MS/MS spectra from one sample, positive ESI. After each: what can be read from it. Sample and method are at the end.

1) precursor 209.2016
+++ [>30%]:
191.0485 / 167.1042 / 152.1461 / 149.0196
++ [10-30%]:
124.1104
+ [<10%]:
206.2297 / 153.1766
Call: Ion formula probably C13H25N2+. This scan alone may not settle the call. tR 31.3 min.

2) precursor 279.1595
+++ [>30%]:
149.0237 [C8H5O3+]
Call: Likely formula C16H22O4 ([M+H]+, ion C16H23O4+). Class: Benzene and substituted derivatives. Confidence 0.77. tR 31.4 min.
Possible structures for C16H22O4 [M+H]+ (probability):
Diisobutyl phthalate, CC(C)COC(=O)c1ccccc1C(=O)OCC(C)C (0.18)
Octyl hydrogen phthalate, CCCCCCCCOC(=O)c1ccccc1C(=O)O (0.06)
Dibutyl phthalate, CCCCOC(=O)c1ccccc1C(=O)OCCCC (0.06)
something else (0.70)

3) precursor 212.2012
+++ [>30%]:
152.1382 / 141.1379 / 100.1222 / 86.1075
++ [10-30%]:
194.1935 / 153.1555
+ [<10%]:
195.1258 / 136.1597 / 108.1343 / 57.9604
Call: Ion formula probably C13H26NO+. This scan alone may not settle the call. tR 30.4 min.

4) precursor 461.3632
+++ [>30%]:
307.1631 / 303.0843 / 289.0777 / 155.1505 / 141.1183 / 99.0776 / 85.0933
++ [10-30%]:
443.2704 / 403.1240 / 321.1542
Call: Ion formula probably C29H49O4+. This ion alone may not settle the call. Much of the strong signal is not assigned to this ion. tR 31.2 min.

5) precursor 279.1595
+++ [>30%]:
149.0237 [C8H5O3+]
Call: Likely formula C16H22O4 ([M+H]+, ion C16H23O4+). Class: Benzene and substituted derivatives. Confidence 0.80. tR 30.3 min.
Possible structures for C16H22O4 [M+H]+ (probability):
Diisobutyl phthalate, CC(C)COC(=O)c1ccccc1C(=O)OCC(C)C (0.17)
Octyl hydrogen phthalate, CCCCCCCCOC(=O)c1ccccc1C(=O)O (0.06)
Dibutyl phthalate, CCCCOC(=O)c1ccccc1C(=O)OCCCC (0.06)
something else (0.71)

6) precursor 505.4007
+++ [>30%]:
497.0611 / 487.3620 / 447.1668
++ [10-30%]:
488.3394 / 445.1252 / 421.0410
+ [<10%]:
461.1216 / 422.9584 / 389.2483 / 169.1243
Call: Ion formula probably C30H53N2O4+. This scan alone may not settle the call. tR 31.0 min.

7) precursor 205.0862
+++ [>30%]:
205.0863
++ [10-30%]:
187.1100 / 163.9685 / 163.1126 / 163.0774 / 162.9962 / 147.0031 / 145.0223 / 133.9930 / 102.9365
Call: Ion formula probably C12H13O3+. This scan alone may not settle the call. tR 30.1 min.

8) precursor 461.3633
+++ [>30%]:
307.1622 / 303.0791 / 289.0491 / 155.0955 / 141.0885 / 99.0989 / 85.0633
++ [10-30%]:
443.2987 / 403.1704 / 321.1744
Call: Ion formula probably C29H49O4+. This ion alone may not settle the call. Much of the strong signal is not assigned to this ion. tR 30.6 min.

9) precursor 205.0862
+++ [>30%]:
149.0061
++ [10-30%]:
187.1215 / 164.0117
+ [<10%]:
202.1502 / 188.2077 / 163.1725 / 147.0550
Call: Ion formula probably C12H13O3+. This scan alone may not settle the call. Much of the strong signal is not assigned to this ion. tR 31.1 min.

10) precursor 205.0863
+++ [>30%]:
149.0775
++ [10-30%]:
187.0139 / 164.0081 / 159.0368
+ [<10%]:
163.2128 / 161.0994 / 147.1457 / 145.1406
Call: Ion formula probably C12H13O3+. This scan alone may not settle the call. Much of the strong signal is not assigned to this ion. tR 31.5 min.

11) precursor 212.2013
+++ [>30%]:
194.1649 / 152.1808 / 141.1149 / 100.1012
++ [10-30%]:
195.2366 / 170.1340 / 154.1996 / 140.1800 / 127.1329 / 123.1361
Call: Ion formula probably C13H26NO+. This scan alone may not settle the call. tR 31.5 min.

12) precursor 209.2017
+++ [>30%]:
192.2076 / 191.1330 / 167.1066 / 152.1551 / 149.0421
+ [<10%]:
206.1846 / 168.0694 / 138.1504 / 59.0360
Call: Ion formula C13H25N2+; adduct and structure open. This scan alone may not settle the call. tR 30.9 min.

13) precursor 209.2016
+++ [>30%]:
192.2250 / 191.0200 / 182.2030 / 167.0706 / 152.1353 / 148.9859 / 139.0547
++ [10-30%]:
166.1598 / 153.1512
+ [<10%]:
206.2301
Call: Ion formula C13H25N2+; adduct and structure open. This scan alone may not settle the call. tR 30.5 min.

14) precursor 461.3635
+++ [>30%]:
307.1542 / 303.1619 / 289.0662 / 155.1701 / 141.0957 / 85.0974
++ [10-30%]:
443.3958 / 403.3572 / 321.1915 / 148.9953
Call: Ion formula probably C29H49O4+. This ion alone may not settle the call. Much of the strong signal is not assigned to this ion. tR 31.7 min.

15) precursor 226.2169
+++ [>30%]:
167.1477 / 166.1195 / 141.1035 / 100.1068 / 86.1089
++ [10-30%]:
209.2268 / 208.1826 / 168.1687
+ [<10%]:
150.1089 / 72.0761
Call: Ion formula probably C14H28NO+. This scan alone may not settle the call. tR 31.1 min.

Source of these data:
Mass spectrometer: LTQ Velos ETD
This injection: run type: blank; method: lipidomics LC-MS/MS positive mode
Study: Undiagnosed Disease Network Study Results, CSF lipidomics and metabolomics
